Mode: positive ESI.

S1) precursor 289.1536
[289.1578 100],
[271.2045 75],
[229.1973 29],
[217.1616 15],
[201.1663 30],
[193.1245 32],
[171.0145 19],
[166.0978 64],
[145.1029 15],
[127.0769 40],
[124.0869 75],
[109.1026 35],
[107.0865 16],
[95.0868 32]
Tentative composition C12H27NaO4P+. Another ion of the same compound would help confirm this. RT = 312 s

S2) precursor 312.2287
[268.3036 3],
[267.1722 10] = C12H28O4P+,
[211.1091 13] = C8H20O4P+,
[155.0467 23] = C4H12O4P+,
[116.9964 2],
[98.9846 100] = H4O4P+,
[95.0869 3],
[91.0557 2],
[81.0710 2]
Ion C14H35NO4P+, likely [M+NH4]+ of C14H31O4P; structure open. Confidence 0.72. RT = 312 s.
Ranked candidates for C14H31O4P [M+NH4]+: dibutyl hexyl phosphate, CCCCCCOP(=O)(OCCCC)OCCCC, p=0.11; butyl ethyl octyl phosphate, CCCCCCCCOP(=O)(OCC)OCCCC, p=0.04; not listed, p=0.85

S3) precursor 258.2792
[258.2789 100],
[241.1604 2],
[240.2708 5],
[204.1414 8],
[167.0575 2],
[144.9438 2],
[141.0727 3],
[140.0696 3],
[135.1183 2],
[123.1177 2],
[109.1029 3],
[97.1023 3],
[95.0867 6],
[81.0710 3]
Tentative composition C16H36NO+. RT = 313 s

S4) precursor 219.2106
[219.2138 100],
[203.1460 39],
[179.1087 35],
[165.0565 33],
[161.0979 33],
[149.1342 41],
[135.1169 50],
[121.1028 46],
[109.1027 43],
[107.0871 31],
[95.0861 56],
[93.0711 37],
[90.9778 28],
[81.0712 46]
Tentative composition C16H27+. The call may need more than this one scan. RT = 315 s

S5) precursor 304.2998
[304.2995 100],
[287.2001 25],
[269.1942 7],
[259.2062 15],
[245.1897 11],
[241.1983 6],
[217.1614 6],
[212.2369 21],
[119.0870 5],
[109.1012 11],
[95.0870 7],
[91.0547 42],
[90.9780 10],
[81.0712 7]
Likely Benzododecinium, CCCCCCCCCCCC[N+](C)(C)Cc1ccccc1 or a close isomer (C21H38N, [M]+). RT = 315 s

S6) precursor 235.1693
[235.1690 100] = precursor,
[219.2104 3],
[217.1948 3],
[180.1102 3],
[179.1064 22] = C11H15O2+,
[149.1343 2],
[147.1187 2],
[135.1183 3],
[121.1014 3] = C9H13+,
[109.1017 3] = C8H13+,
[95.0869 3],
[93.0713 2],
[83.0869 2],
[81.0706 4] = C6H9+
Ion C15H23O2+, likely [M+H]+ of C15H22O2; structure open. Confidence 0.78. RT = 316 s

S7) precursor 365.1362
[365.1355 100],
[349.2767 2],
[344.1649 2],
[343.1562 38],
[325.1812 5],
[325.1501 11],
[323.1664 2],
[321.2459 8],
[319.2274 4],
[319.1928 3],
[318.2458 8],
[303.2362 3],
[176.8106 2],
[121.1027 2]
Ion formula C20H22NaO5+; adduct and structure open. A better scan would help confirm this. RT = 317 s

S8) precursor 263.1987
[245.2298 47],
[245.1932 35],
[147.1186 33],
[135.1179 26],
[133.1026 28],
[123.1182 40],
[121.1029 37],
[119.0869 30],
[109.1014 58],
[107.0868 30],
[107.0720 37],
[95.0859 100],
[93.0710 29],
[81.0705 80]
By mass alone: 109.1014 C8H13+, 95.0859 C7H11+, 81.0705 C6H9+. RT = 317 s

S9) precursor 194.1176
[194.1174 100] = precursor,
[177.1639 4],
[146.0980 3],
[136.0478 5],
[135.0441 48] = C8H7O2+,
[131.9744 10],
[121.1014 3] = C9H13+,
[113.9639 18],
[109.1028 3],
[107.0867 3] = C8H11+,
[107.0495 3] = C7H7O+,
[95.0859 4] = C7H11+,
[89.0603 8],
[83.0867 3] = C6H11+
Ion formula C11H16NO2+; adduct and structure open. A better scan would help confirm this. Confidence 0.96. RT = 317 s

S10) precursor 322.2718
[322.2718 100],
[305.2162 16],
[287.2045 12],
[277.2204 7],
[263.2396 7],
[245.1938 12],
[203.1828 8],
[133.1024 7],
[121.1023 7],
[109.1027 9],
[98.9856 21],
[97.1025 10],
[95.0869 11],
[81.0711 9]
Tentative composition C18H37NNaO2+. Another ion of the same compound would help confirm this. RT = 318 s

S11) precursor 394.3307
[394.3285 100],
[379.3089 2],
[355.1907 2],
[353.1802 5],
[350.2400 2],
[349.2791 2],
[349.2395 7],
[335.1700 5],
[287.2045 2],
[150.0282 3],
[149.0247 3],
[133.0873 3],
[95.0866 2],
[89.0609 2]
Tentative composition C22H45NNaO3+. Another ion of the same compound would help confirm this. RT = 318 s

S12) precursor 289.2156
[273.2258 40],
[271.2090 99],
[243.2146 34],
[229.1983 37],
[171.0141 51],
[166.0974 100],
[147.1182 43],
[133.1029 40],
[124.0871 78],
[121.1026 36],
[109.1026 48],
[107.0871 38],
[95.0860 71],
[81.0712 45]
By mass alone: 124.0871 C6H10N3+, 95.0860 C7H11+. RT = 318 s

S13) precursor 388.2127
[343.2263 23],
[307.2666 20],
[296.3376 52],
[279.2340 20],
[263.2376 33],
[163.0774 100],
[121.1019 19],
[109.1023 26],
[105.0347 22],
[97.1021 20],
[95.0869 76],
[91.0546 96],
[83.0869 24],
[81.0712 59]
Ion formula C22H30NO5+; adduct and structure open. A better scan would help confirm this. RT = 318 s

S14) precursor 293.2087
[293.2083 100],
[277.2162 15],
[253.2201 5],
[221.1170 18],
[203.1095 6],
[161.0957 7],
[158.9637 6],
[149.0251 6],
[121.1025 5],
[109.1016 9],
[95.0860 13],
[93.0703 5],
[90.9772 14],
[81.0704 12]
Tentative composition C16H30NaO3+. Another ion of the same compound would help confirm this. RT = 319 s

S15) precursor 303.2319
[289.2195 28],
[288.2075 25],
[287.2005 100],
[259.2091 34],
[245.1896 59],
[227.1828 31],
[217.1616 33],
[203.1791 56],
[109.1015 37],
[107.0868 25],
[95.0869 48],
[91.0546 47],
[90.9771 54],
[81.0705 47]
Ion formula C20H31O2+; adduct and structure open. RT = 319 s

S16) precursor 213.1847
[195.1772 59],
[177.1637 81] = C13H21+,
[149.9405 39],
[139.1118 27] = C9H15O+,
[135.1185 25],
[125.0962 30] = C8H13O+,
[121.1012 48],
[111.1170 58] = C8H15+,
[109.1027 30],
[107.0858 41] = C8H11+,
[97.1015 95] = C7H13+,
[95.0869 74],
[83.0860 100] = C6H11+,
[81.0704 43] = C6H9+
[M+H]+ of C13H24O2; a weak lead is delta-Tridecalactone, CCCCCCCCC1CCCC(=O)O1 or something close to it. Confidence 0.59. RT = 320 s

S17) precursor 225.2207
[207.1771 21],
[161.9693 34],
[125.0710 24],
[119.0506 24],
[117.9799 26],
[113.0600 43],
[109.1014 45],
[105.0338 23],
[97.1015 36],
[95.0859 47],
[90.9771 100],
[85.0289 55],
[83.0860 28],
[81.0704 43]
Ion C15H29O+, likely [M+H]+ of C15H28O; structure open. RT = 320 s

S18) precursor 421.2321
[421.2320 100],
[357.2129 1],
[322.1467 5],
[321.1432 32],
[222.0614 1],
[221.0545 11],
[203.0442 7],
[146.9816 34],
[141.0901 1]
Ion C18H39NaO7P+, likely [M+Na]+ of C18H39O7P; structure open. RT = 320 s

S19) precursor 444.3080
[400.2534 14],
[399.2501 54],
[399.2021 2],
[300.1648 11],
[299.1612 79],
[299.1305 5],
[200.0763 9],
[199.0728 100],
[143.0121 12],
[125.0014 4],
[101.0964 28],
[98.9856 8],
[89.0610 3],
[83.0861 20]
Ion C20H47NO7P+, likely [M+NH4]+ of C20H43O7P; structure open. RT = 320 s

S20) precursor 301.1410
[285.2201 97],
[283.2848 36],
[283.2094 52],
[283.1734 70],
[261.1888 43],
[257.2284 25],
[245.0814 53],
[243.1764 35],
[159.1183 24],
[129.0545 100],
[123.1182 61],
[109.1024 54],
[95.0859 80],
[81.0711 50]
By mass alone: 95.0859 C7H11+. RT = 321 s

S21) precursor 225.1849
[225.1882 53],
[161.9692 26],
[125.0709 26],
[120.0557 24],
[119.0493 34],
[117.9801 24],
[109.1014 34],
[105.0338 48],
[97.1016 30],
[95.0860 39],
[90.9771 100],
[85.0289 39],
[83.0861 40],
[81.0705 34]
By mass alone: 109.1014 C8H13+, 97.1016 C7H13+, 95.0860 C7H11+, 85.0289 C4H5O2+, 83.0861 C6H11+, 81.0705 C6H9+. RT = 322 s

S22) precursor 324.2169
[308.2295 11],
[307.2265 60],
[289.2168 9],
[263.2364 12],
[245.2302 7],
[150.0267 10],
[149.0233 100] = C8H5O3+,
[135.1184 7],
[121.1014 11] = C9H13+,
[109.1015 14] = C8H13+,
[107.0871 7],
[95.0860 16] = C7H11+,
[93.0703 10] = C7H9+,
[81.0704 17] = C6H9+
Ion C18H30NO4+, likely [M+NH4]+ of C18H26O4; structure open. A better scan would help confirm this. Confidence 0.89. RT = 322 s

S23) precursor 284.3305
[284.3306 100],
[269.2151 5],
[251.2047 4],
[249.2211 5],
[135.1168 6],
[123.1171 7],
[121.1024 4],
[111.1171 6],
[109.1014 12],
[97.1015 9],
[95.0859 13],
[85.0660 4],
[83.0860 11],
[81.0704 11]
Tentative composition C19H42N+. A better scan would help confirm this. RT = 322 s

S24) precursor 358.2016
[358.2066 26] = precursor,
[289.2199 13],
[275.0594 11],
[274.0521 79],
[251.0360 39],
[212.9839 18],
[210.9715 13],
[200.9871 9],
[194.9739 49],
[166.9808 14],
[163.0752 100] = C10H11O2+,
[149.0233 50] = C8H5O3+,
[105.0339 30] = C7H5O+,
[91.0547 64] = C7H7+
Tentative composition C21H28NO4+. Confidence 0.58. RT = 323 s

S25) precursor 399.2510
[311.2992 21],
[299.1618 48] = C12H28O6P+,
[296.2945 31],
[274.0522 38],
[251.0381 12],
[199.0729 100] = C6H16O5P+,
[147.0669 16],
[143.0123 19],
[129.0549 25] = C6H9O3+,
[111.0442 40] = C6H7O2+,
[101.0964 36] = C6H13O+,
[101.0600 32] = C5H9O2+,
[98.9855 22] = H4O4P+,
[83.0868 31]
[M+H]+ of C18H39O7P; best candidate, uncertain: Tri(butoxyethyl)phosphate, CCCCOCCOP(=O)(OCCOCCCC)OCCOCCCC. Confidence 0.58. RT = 323 s.
Ranked candidates for C18H39O7P [M+H]+: Tri(butoxyethyl)phosphate, CCCCOCCOP(=O)(OCCOCCCC)OCCOCCCC, p=0.62; tris[1-(2-methylpropoxy)ethyl] phosphate, CC(C)COC(C)OP(=O)(OC(C)OCC(C)C)OC(C)OCC(C)C, p=0.05; not listed, p=0.33

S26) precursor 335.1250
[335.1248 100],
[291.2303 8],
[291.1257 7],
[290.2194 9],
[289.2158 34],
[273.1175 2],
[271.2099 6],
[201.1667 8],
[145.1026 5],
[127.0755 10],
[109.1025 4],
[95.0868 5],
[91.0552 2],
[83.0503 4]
By mass alone: 127.0755 C7H11O2+, 91.0552 C7H7+. RT = 324 s

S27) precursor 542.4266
[526.4109 3],
[525.4104 10],
[447.3528 3],
[371.2318 3],
[243.2353 9],
[221.1411 3],
[177.1119 22] = C8H17O4+,
[134.0908 4],
[133.0859 62] = C6H13O3+,
[117.0918 6] = C6H13O2+,
[97.1021 3],
[89.0602 100] = C4H9O2+,
[87.0454 8],
[85.1017 22] = C6H13+
[M+NH4]+ of C27H56O9; a weak lead is CCCCCCCCCCCOCCOCCOCCOCCOCCOCCOCCOCCO or something close to it. Confidence 0.52. RT = 324 s.
Ranked candidates for C27H56O9 [M+NH4]+: CCCCCCCCCCCOCCOCCOCCOCCOCCOCCOCCOCCO, p=0.42; not listed, p=0.58

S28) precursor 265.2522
[265.2521 97] = precursor,
[247.2416 50],
[225.1271 100],
[155.0853 39],
[149.1325 26] = C11H17+,
[135.1168 42] = C10H15+,
[123.1170 22] = C9H15+,
[121.1013 38] = C9H13+,
[109.1014 43] = C8H13+,
[98.9845 45],
[97.1016 45] = C7H13+,
[95.0859 66] = C7H11+,
[83.0860 46] = C6H11+,
[81.0704 56] = C6H9+
Ion formula C18H33O+; adduct and structure open. Confidence 1.00. RT = 325 s

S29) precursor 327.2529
[327.2539 100] = precursor,
[282.8858 1],
[264.8754 3],
[121.1015 2] = C9H13+,
[111.1178 2] = C8H15+,
[109.1018 5] = C8H13+,
[107.0865 1] = C8H11+,
[105.0346 3] = C7H5O+,
[97.1017 4] = C7H13+,
[95.0858 5] = C7H11+,
[95.0163 12],
[83.0860 6] = C6H11+,
[81.0704 5] = C6H9+,
[77.0064 3]
Tentative composition C19H35O4+. Confidence 0.79. RT = 326 s

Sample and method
Instrument: Q Exactive
Sample: run type: blank
Dataset: MS Human Habitat Group 4
